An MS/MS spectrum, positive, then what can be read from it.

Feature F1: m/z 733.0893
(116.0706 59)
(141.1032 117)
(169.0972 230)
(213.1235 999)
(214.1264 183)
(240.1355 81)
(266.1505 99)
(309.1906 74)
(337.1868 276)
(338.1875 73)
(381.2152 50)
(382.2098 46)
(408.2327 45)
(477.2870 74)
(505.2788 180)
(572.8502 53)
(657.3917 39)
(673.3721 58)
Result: Fragments with one fitting formula: 141.1032 C7H13N2O+, 116.0706 C5H10NO2+. No formula scored well. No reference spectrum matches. tR 207 s.

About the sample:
Source given for the study: food metagenome
MS platform: maXis
Extract: ethanol-water
Method: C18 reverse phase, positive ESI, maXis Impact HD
Material: food
Title: GFOP - Food - Plate1-26;28
MassIVE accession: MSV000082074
